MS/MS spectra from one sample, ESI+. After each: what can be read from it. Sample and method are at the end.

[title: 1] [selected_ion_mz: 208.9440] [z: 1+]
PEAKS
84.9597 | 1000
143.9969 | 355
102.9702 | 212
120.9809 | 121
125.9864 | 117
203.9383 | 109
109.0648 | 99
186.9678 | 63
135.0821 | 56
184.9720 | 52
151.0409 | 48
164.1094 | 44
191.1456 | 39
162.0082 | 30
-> Likely inorganic or metal-containing ion. Estimated probability 0.80. Elutes at 3.2 min.

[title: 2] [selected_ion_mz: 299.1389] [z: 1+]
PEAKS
299.1385 | 1000 C17H19N2O3+ precursor
58.0656 | 260 C3H8N+
85.0293 | 189 C4H5O2+
123.1182 | 168
95.0863 | 140 C7H11+
81.0705 | 120 C6H9+
240.1270 | 52 C15H16N2O+•
140.1448 | 49
271.1472 | 46
257.1308 | 40
109.1020 | 40 C8H13+ loss of C9H6N2O3
83.0858 | 37 C6H11+
102.0920 | 37 C5H12NO+ loss of C12H7NO2
69.0705 | 35 C5H9+
121.1013 | 35 C9H13+ loss of C8H6N2O3
57.0705 | 32 C4H9+
84.0817 | 31 C5H10N+
165.0926 | 29
198.8015 | 27
110.9953 | 26
187.9609 | 25
-> Tentative composition C17H19N2O3+. This scan alone may not settle the call. Estimated probability 0.70. Elutes at 3.2 min.

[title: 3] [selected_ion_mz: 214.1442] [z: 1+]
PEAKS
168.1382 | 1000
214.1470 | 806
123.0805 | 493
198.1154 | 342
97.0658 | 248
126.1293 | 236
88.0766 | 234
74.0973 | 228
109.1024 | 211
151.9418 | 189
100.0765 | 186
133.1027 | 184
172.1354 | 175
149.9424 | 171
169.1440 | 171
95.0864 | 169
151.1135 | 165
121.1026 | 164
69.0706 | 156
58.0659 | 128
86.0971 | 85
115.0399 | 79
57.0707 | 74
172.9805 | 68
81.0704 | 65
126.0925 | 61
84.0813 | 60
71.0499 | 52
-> Mass differences fit CH2O2 to 168.1382, C3H9NO2 to 123.0805. By mass alone: 123.0805 C8H11O+, 100.0765 C5H10NO+, 95.0864 C7H11+, 88.0766 C4H10NO+, 86.0971 C5H12N+, 84.0813 C5H10N+, 81.0704 C6H9+, 74.0973 C4H12N+, 71.0499 C4H7O+, 69.0706 C5H9+, 58.0659 C3H8N+, 57.0707 C4H9+. Elutes at 3.2 min.

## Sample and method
Sample origin: Homo sapiens
Instrument: Q Exactive
Preparation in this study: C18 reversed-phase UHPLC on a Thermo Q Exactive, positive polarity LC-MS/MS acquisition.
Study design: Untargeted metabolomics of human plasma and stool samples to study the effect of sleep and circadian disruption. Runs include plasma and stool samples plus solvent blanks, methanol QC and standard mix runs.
Material: blood plasma
Method: C18 RP-UHPLC, positive mode, Q Exactive
Data set: ONR HumanStudy
Keywords: Sleep
